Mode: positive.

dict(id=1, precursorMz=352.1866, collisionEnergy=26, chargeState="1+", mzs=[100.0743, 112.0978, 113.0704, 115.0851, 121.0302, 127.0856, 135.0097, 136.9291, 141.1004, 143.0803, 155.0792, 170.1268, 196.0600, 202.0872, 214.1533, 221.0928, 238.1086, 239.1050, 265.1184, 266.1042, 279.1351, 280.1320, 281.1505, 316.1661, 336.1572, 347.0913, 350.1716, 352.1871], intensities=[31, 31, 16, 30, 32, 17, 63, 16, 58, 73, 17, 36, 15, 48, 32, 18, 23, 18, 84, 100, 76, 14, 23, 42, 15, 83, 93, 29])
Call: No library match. No formula scored well. Mass differences fit 2 H2O to 316.1661. Small ions: 170.1268 C8H16N3O+, 143.0803 C6H11N2O2+, 115.0851 C5H11N2O+, 113.0704 C5H9N2O+. Elutes at 13.7 min.

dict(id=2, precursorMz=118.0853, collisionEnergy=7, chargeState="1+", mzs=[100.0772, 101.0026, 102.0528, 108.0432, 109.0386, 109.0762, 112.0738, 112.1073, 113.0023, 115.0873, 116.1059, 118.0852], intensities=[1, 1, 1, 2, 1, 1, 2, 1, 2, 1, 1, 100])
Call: Ion formula probably C5H12NO2+. Elutes at 13.8 min.

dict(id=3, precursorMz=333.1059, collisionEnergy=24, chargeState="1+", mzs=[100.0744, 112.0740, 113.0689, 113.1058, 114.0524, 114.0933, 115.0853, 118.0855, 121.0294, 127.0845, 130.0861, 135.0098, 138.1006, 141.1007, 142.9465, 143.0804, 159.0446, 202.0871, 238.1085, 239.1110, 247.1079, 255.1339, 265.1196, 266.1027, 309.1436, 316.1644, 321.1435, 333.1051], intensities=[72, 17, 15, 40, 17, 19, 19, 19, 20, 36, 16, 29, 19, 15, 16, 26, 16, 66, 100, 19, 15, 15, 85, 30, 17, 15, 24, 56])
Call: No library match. No formula scored well. Small ions: 143.0804 C6H11N2O2+, 138.1006 C7H12N3+, 130.0861 C6H12NO2+, 118.0855 C5H12NO2+, 115.0853 C5H11N2O+, 113.1058 C6H13N2+. Elutes at 13.7 min.

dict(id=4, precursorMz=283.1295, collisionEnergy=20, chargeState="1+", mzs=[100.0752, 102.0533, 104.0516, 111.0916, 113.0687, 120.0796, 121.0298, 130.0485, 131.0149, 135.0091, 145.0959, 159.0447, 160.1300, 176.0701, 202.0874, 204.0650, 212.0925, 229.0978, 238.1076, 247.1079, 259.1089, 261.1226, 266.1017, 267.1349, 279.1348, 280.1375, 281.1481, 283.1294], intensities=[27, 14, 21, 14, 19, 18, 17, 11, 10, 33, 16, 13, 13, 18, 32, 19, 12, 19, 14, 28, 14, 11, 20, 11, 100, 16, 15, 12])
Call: Likely metal adduct ion. Elutes at 13.8 min.

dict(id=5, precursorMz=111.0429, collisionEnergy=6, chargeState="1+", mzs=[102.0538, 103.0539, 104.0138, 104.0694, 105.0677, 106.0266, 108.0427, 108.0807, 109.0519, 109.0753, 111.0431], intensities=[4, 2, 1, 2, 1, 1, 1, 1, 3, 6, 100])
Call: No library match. No formula scored well. Elutes at 13.8 min.

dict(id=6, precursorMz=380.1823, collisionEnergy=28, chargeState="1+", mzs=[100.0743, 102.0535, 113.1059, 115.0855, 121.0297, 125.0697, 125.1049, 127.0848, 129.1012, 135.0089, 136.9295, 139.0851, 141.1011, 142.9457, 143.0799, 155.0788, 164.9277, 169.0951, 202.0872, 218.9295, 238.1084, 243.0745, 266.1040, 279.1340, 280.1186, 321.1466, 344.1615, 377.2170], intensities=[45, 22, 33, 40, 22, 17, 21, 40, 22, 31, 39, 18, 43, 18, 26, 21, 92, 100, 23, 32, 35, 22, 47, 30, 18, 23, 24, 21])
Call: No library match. No formula scored well. Mass differences fit 2 H2O to 344.1615. Small ions: 143.0799 C6H11N2O2+, 115.0855 C5H11N2O+, 113.1059 C6H13N2+, 102.0535 C4H8NO2+. Elutes at 13.8 min.

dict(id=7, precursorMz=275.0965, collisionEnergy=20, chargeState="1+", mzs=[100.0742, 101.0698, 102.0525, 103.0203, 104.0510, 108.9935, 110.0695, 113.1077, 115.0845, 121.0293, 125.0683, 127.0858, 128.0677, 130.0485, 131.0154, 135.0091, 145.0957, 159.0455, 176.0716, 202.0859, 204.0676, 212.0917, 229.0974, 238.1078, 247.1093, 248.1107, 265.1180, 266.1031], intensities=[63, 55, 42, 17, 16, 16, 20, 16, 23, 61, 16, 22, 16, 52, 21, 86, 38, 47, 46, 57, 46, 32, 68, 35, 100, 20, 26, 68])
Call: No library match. No formula scored well. Small ions: 145.0957 C6H13N2O2+, 130.0485 C5H8NO3+, 110.0695 C5H8N3+, 101.0698 C4H9N2O+. Possible markers: 110.0695 (histidine immonium). Elutes at 13.8 min.

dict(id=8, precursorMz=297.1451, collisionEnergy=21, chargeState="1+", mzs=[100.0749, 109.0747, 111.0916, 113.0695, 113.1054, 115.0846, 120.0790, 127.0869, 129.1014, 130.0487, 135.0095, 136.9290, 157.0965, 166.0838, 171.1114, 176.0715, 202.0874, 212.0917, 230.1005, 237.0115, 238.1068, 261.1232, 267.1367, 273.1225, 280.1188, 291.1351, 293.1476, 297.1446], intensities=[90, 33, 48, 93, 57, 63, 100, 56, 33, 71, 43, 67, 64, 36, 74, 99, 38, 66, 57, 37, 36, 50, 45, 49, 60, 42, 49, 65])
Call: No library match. Candidate ion formulas, none certain: C11H25N2O5S+ (score 0.68, explains 67%). Top candidate: [M+H]+ of C11H24N2O5S. Under C11H25N2O5S+: main product ions: 280.1188 C11H22NO5S+, 267.1367 C10H23N2O4S+, 261.1232 C11H21N2O3S+, 202.0874 C9H16NO2S+, 176.0715 C7H14NO2S+, 171.1114 C8H15N2O2+, 157.0965 C7H13N2O2+, 130.0487 C5H8NO3+, 129.1014 C6H13N2O+, 120.0790 C8H10N+, 115.0846 C5H11N2O+, 113.1054 C6H13N2+, 113.0695 C5H9N2O+, 111.0916 C6H11N2+, 109.0747 C6H9N2+, 100.0749 C5H10NO+. Mass differences fit NH3 to 280.1188, 2 H2O to 261.1232. Elutes at 13.8 min.

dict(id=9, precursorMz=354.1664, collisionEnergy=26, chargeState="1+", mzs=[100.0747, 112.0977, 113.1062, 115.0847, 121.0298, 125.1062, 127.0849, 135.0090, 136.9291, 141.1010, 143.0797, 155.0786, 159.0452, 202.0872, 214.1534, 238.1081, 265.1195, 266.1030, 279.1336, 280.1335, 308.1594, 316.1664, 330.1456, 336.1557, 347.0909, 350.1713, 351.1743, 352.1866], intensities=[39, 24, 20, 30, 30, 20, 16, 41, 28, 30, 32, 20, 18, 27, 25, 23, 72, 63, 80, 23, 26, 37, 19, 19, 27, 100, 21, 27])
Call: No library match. No formula scored well. Mass differences fit H2O to 336.1557, C2H5NO2 to 279.1336. Small ions: 143.0797 C6H11N2O2+, 125.1062 C7H13N2+, 113.1062 C6H13N2+. Elutes at 13.9 min.

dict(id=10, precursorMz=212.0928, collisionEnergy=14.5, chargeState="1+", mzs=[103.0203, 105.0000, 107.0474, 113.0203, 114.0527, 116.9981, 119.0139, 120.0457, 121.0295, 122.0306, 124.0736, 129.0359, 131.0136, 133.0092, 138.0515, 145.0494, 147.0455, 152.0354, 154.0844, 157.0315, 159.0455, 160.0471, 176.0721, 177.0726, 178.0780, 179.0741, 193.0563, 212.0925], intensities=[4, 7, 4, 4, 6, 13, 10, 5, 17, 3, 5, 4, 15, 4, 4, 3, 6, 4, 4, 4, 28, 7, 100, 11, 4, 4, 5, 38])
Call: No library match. Candidate ion formulas, none certain: C7H18NO4S+ (score 0.43, explains 42%). Mass differences fit 2 H2O to 176.0721, C3H9NO2 to 121.0295. Elutes at 13.8 min.

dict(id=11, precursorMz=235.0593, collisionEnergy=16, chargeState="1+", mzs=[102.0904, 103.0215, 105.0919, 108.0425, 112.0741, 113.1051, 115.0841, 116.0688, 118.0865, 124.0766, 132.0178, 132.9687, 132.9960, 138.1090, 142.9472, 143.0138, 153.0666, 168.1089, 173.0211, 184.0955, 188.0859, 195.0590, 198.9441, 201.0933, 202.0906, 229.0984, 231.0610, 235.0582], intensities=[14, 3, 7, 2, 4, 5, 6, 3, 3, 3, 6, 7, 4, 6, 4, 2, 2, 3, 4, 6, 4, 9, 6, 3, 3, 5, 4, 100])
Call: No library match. No formula scored well. Small ions: 116.0688 C5H10NO2+. Elutes at 13.8 min.

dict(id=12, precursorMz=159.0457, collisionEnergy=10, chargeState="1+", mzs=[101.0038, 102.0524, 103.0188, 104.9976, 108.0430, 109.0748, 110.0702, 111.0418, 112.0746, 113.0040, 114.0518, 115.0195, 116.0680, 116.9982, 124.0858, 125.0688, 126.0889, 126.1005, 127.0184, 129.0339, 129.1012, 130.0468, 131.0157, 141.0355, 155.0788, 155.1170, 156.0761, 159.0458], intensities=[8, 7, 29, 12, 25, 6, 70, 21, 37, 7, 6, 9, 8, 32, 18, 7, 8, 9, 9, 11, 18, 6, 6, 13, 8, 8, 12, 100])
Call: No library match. No formula scored well. Mass differences fit H2O to 141.0355, C3H6 to 116.9982, CH4S to 111.0418. Small ions: 110.0702 C5H8N3+. Possible markers: 110.0702 (histidine immonium). Elutes at 13.8 min.

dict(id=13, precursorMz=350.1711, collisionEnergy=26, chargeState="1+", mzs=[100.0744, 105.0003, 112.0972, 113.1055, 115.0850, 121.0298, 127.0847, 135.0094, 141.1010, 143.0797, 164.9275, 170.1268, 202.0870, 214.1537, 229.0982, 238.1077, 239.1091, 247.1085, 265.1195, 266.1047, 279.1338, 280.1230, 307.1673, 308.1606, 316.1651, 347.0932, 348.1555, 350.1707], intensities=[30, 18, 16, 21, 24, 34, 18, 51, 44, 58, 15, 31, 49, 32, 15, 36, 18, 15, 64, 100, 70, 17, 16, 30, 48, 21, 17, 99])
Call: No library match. No formula scored well. Mass differences fit C2H2O to 308.1606. Small ions: 170.1268 C8H16N3O+, 143.0797 C6H11N2O2+, 115.0850 C5H11N2O+, 113.1055 C6H13N2+. Elutes at 13.9 min.

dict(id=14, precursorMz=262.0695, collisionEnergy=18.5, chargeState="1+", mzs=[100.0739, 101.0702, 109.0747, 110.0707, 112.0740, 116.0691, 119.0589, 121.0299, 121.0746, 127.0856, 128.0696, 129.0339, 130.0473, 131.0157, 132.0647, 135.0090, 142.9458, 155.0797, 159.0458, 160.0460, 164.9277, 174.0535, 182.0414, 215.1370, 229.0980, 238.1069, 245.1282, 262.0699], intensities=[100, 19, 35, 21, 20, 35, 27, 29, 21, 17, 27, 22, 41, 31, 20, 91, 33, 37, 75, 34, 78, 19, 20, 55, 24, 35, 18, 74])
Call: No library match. No formula scored well. Small ions: 132.0647 C5H10NO3+, 119.0589 C7H7N2+, 109.0747 C6H9N2+, 101.0702 C4H9N2O+. Elutes at 13.7 min.

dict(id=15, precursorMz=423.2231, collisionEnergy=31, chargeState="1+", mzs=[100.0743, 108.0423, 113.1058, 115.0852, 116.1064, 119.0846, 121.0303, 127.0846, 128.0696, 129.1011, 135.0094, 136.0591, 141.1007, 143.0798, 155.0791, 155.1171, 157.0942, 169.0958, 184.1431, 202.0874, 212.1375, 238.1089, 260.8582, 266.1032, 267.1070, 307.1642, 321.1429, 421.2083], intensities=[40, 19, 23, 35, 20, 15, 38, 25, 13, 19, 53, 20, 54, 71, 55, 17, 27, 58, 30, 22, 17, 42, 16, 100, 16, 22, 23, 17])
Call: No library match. No formula scored well. Small ions: 155.1171 C8H15N2O+, 143.0798 C6H11N2O2+, 119.0846 C9H11+, 116.1064 C6H14NO+, 115.0852 C5H11N2O+, 113.1058 C6H13N2+. Elutes at 13.8 min.

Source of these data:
Species: Homo sapiens
Acquired on: Agilent 6550 QTOF
This injection: clinical group: unexplained infertility; method: HILIC positive mode; material: follicular fluid; fertility status: UI; sample source: Follicular fluid
Title: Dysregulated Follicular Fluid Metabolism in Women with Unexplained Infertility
